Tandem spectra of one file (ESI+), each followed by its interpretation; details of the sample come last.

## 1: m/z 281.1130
70.029 (16, C3H4NO+), 72.081 (9, C4H10N+), 74.024 (17, C2H4NO2+), 103.055 (5, C8H7+), 110.072 (8), 120.081 (100, C8H10N+), 135.120 (5), 136.076 (8, C8H10NO+), 151.807 (7), 235.107 (6, C12H15N2O3+ (loss of CH2O2))
Interpretation: [M+H]+ of C13H16N2O5; probably Asp-Phe, NC(CC(=O)O)C(=O)NC(Cc1ccccc1)C(=O)O or a near isomer. tR 8.7 min. CE 50.
Ranked candidates for C13H16N2O5 [M+H]+: beta-aspartyl-phenylalanine, NC(CC(=O)NC(Cc1ccccc1)C(=O)O)C(=O)O: 0.12; Asp-Phe, NC(CC(=O)O)C(=O)NC(Cc1ccccc1)C(=O)O: 0.09; none of these: 0.79

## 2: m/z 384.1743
51.957 (22), 70.065 (100, C4H8N+), 84.080 (36, C5H10N+), 125.071 (79, C6H9N2O+), 170.043 (31, C5H9NNaO4+), 209.130 (75), 211.104 (31), 227.069 (25), 313.090 (25), 340.149 (41), 384.176 (81, precursor)
Interpretation: Likely formula C15H27N3O7 ([M+Na]+, ion C15H27N3NaO7+). This scan alone may not settle the call. tR 8.7 min. CE 50.

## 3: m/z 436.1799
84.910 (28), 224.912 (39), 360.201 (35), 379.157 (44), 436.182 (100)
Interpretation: Ion formula C17H27N5NaO7+; adduct and structure open. This scan alone may not settle the call. tR 8.7 min. CE 50.

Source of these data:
Mass spectrometer: Thermo Orbitrap Exploris 240
Sample: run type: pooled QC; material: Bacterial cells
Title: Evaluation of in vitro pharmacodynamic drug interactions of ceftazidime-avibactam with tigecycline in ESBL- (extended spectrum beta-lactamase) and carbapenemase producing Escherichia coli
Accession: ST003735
